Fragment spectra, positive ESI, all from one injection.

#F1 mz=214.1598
[103.0556,20%] C8H7+; [120.0819,23%] C8H10N+; [130.0742,19%]; [134.9748,5%]; [138.1121,32%]; [143.0772,17%]; [144.0836,17%]; [148.9450,7%]; [153.0659,23%]; [155.0694,21%]; [156.0817,24%] C11H10N+; [168.0727,11%]; [170.0939,19%] C12H12N+; [171.1036,100%]; [172.1120,39%] C12H14N+; [175.1248,12%]; [177.1905,8%]; [184.1159,16%]; [185.1246,19%]; [214.1600,19%] C15H20N+ (precursor)
Annotation?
Tentative composition C15H20N+. tR 4.5 min.
Possible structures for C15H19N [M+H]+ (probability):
Herbindole A, Cc1c2c(c3[nH]ccc3c1C)C(C)CC2C (0.11)
4-ethyl-6,8-dimethyl-1,6,7,8-tetrahydrocyclopenta[g]indole, CCc1cc2c(c3[nH]ccc13)C(C)CC2C (0.10)
CC=Cc1c(CC)c2n3c1C=CC3CCC2 (in silico) (0.04)
not listed (0.75)

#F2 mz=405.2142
[62.0506,8%]; [82.9760,9%]; [124.8969,8%]; [164.9601,6%]; [183.0605,39%] C13H8F+; [183.0858,9%]; [184.0627,13%]; [185.0705,10%]; [201.0510,12%] C13H7F2+; [201.0878,7%]; [202.0533,7%]; [202.1136,7%]; [203.0663,100%] C13H9F2+; [204.0678,17%]; [204.1190,8%] C13H15FN+; [205.0784,6%]; [212.0657,8%]; [222.1323,9%]; [226.0052,7%]; [239.1311,7%]; [241.1699,7%] C16H21N2+; [242.9255,8%]; [290.8996,7%]; [303.1859,6%] C21H23N2+; [313.1888,6%]; [359.1105,6%]; [369.0524,7%]; [381.9293,6%]
What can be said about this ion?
Tentatively flunarizine, Fc1ccc(C(c2ccc(F)cc2)N2CCN(CC=Cc3ccccc3)CC2)cc1 (C26H26F2N2, [M+H]+). Class: Benzene and substituted derivatives. tR 4.8 min.
Possible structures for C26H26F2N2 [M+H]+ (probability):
flunarizine, Fc1ccc(C(c2ccc(F)cc2)N2CCN(CC=Cc3ccccc3)CC2)cc1 (0.61)
not listed (0.39)

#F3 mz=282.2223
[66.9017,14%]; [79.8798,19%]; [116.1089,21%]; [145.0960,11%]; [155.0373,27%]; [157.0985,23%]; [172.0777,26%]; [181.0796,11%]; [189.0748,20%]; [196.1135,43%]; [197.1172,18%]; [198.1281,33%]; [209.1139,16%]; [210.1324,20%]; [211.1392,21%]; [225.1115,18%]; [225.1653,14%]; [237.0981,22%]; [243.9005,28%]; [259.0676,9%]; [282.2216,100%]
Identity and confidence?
Tentative composition C20H28N+. Much of the strong signal is not assigned to this ion. tR 4.9 min.

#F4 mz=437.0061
[96.0877,4%]; [102.9283,5%]; [112.0088,5%]; [145.0130,9%]; [149.0305,5%]; [152.0236,4%]; [158.9297,4%]; [158.9774,6%]; [160.9762,4%]; [162.9391,4%]; [179.0950,5%]; [180.9874,100%] C9H6ClS+; [181.9906,16%]; [182.9844,23%]; [183.9852,6%]; [197.9755,4%]; [207.1871,4%]; [242.9967,4%]; [248.0895,5%]; [249.0214,11%]; [255.0049,9%]; [257.0057,4%]; [273.3115,4%]; [302.9571,4%]; [303.0610,4%]; [311.1031,4%]; [321.0852,4%]; [360.8662,4%]
What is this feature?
[M+H]+ of C20H15Cl3N2OS; probably Sertaconazole, Clc1ccc(C(Cn2ccnc2)OCc2csc3c(Cl)cccc23)c(Cl)c1 or a near isomer. tR 4.9 min.
Possible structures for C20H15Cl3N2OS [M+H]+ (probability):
Sertaconazole, Clc1ccc(C(Cn2ccnc2)OCc2csc3c(Cl)cccc23)c(Cl)c1 (0.19)
not listed (0.81)

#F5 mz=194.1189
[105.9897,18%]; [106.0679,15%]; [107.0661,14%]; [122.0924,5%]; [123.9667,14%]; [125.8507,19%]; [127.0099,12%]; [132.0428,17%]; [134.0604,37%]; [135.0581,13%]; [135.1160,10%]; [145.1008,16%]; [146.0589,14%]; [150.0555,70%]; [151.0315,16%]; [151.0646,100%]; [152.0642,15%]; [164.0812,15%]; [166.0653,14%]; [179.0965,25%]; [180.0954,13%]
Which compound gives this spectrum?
Ion formula C11H16NO2+; adduct and structure open. Much of the strong signal is not assigned to this ion. tR 5.1 min.

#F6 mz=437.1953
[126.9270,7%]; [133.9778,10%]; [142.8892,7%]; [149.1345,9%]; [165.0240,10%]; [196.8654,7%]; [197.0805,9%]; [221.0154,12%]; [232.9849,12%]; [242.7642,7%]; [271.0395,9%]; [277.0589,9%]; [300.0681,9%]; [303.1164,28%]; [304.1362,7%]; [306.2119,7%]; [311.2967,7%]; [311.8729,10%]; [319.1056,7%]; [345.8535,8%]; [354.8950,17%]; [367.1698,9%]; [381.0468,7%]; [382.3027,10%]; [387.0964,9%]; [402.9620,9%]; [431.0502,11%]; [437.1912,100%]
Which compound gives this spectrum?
Tentative composition C24H30NaO6+. Another ion of the same compound would help confirm this. tR 5.2 min.

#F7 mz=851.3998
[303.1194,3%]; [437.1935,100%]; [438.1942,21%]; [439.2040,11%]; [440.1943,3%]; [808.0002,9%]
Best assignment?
Tentative composition C48H60NaO12+. tR 5.2 min.

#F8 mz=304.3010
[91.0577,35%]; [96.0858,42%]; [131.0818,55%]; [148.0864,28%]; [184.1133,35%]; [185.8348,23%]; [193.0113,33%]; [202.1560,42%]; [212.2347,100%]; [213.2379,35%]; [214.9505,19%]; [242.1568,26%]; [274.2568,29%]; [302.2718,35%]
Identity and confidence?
Tentative composition C21H38N+. Much of the strong signal is not assigned to this ion. tR 5.4 min.

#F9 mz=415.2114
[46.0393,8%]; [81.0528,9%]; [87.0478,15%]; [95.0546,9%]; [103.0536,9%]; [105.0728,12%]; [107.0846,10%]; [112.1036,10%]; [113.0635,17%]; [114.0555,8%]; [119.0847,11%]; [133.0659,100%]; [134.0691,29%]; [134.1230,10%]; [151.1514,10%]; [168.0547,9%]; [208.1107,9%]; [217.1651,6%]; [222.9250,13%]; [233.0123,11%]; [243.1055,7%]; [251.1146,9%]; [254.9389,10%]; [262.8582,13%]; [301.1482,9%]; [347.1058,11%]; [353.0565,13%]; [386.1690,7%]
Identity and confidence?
Tentative composition C22H32NaO6+. A better scan would help confirm this. tR 5.5 min.

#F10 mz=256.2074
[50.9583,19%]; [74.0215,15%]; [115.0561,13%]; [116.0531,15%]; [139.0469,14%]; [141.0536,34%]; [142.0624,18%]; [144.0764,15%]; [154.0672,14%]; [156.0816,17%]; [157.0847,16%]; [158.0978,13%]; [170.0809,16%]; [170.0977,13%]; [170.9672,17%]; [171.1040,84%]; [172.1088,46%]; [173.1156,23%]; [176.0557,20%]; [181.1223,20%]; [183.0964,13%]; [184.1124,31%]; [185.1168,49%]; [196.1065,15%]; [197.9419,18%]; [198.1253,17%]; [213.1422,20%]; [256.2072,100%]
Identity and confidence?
Tentative composition C18H26N+. Much of the strong signal is not assigned to this ion. tR 5.6 min.

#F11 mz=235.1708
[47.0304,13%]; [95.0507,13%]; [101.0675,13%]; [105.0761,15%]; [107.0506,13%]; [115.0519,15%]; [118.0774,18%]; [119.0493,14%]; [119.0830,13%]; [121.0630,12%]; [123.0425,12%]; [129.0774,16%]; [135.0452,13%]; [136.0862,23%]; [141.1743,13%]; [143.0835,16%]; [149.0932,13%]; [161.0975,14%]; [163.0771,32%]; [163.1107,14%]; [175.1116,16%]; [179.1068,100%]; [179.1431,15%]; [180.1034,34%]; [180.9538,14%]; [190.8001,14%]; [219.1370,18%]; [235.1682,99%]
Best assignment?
Tentatively Petasol, C=C(C)C1CC2(C)C(=CC1=O)CCC(O)C2C (C15H22O2, [M+H]+). tR 5.8 min.

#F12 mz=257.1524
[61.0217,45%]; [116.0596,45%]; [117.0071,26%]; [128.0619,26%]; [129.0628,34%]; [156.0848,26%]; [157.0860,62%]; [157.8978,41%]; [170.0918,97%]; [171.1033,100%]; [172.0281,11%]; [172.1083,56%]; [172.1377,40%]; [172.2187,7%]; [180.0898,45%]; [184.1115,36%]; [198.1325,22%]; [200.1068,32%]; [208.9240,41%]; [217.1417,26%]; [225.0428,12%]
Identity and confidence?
Tentative composition C15H22NaO2+. Another ion of the same compound would help confirm this. Much of the strong signal is not assigned to this ion. tR 5.8 min.

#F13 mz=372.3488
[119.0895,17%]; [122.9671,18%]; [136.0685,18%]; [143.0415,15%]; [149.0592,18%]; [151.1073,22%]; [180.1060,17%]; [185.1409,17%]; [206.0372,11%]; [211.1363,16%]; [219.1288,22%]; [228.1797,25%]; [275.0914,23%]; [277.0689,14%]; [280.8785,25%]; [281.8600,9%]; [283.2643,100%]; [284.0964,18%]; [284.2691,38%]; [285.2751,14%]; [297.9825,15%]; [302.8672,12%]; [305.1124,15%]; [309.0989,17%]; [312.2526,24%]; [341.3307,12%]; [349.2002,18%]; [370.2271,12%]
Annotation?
Tentative composition C22H46NO3+. Much of the strong signal is not assigned to this ion. tR 5.8 min.

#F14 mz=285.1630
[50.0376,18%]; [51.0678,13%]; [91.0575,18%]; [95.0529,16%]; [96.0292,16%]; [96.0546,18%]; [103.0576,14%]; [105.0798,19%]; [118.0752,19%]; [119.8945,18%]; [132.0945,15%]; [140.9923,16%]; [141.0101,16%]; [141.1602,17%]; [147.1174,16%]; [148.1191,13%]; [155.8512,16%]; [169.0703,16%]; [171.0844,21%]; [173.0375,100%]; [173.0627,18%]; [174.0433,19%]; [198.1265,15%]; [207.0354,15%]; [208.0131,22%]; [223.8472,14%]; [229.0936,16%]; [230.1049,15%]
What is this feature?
Ion formula C15H26O3P+; adduct and structure open. A better scan would help confirm this. Much of the strong signal is not assigned to this ion. tR 5.9 min.

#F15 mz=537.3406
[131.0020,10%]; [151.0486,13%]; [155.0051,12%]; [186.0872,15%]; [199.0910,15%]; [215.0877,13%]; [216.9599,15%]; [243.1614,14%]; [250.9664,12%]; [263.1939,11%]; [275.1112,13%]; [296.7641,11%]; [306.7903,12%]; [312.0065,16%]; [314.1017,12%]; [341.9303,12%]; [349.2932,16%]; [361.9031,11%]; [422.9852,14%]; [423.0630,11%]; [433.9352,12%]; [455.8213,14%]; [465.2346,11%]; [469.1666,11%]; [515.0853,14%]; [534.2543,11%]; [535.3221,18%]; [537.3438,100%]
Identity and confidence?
Tentative composition C28H50NaO8+. A better scan would help confirm this. Much of the strong signal is not assigned to this ion. tR 5.9 min.

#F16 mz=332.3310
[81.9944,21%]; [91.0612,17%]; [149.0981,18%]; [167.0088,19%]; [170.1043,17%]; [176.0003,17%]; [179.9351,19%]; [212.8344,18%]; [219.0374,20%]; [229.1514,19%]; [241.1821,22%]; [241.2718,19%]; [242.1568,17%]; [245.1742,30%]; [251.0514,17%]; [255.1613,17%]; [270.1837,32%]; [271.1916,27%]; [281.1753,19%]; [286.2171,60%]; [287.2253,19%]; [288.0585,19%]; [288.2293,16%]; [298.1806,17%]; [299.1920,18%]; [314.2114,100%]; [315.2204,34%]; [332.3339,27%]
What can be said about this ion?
Tentative composition C23H42N+. A better scan would help confirm this. Much of the strong signal is not assigned to this ion. tR 5.9 min.

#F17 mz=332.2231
[131.0748,8%]; [146.0589,7%] C9H8NO+; [157.1109,8%]; [165.1185,9%]; [188.1044,12%] C12H14NO+; [189.1212,8%]; [202.0878,9%] C12H12NO2+; [221.0419,9%]; [229.1517,19%]; [230.1465,14%]; [231.1630,13%]; [240.2702,16%]; [244.1720,20%]; [245.1761,14%]; [256.1689,8%] C17H22NO+; [258.1494,11%] C16H20NO2+; [258.1814,16%] C17H24NO+; [269.0606,8%]; [270.1887,31%]; [271.1902,14%]; [272.2011,16%] C18H26NO+; [277.0766,8%]; [286.2180,33%] C19H28NO+; [286.2520,8%]; [287.2194,15%]; [314.2130,100%] C20H28NO2+; [315.2162,15%]; [332.2191,8%] C20H30NO3+ (precursor)
What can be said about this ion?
Tentative composition C20H30NO3+. tR 6.0 min.

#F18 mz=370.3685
[50.0516,6%]; [76.9402,7%]; [100.1116,26%] C6H14N+; [100.9510,8%]; [101.1210,7%]; [129.8609,5%]; [138.0981,6%]; [142.1208,6%] C8H16NO+; [142.1595,100%] C9H20N+; [143.1629,6%]; [144.0692,6%]; [149.1223,7%]; [168.1037,9%]; [191.0860,7%]; [196.1260,8%]; [199.0383,5%]; [202.1793,20%] C11H24NO2+; [203.1808,5%]; [215.7916,8%]; [259.9780,8%]; [276.8336,7%]; [282.9803,6%]; [291.0862,9%]; [319.1232,6%]; [325.3217,5%]; [350.2496,5%]; [362.6871,5%]; [370.3651,13%] C23H48NO2+ (precursor)
Best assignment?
Tentative composition C23H48NO2+. tR 6.0 min.

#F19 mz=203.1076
[45.0680,23%] C3H9+; [48.9050,27%]; [85.0978,22%]; [91.0555,24%] C7H7+; [92.0572,22%]; [93.0836,21%]; [103.0507,24%]; [106.0736,25%]; [107.0516,21%]; [115.0524,51%] C9H7+; [116.9510,20%]; [118.9179,23%]; [121.0632,62%] C8H9O+; [128.0629,67%]; [131.0493,74%] C9H7O+; [131.0915,21%]; [131.9810,24%]; [133.0349,28%]; [133.0697,25%]; [133.0999,67%] C10H13+; [141.0673,24%]; [141.0844,21%]; [143.0866,24%] C11H11+; [144.0334,31%]; [144.0573,24%]; [145.0651,55%] C10H9O+; [146.0745,100%]; [161.0967,92%] C11H13O+
Identity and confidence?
Tentative composition C13H15O2+. tR 6.0 min.
Possible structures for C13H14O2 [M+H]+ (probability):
octadecanoyl-[ACP], C=C(C)C1Cc2cc(C(C)=O)ccc2O1 (0.10)
CC12CC(=O)CC(C1)c1ccccc1O2 (0.03)
CC(=O)c1ccc2c(c1)C=CC(C)(C)O2 (0.03)
not listed (0.84)

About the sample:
Instrument: maXis
Preparation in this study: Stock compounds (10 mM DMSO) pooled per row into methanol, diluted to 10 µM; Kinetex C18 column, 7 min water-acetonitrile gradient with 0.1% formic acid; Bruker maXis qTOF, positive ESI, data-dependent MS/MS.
Dose: 10 µM
Run type: standard
Extract: methanol
Data set: NIH Pharmacologically Active Library
Repository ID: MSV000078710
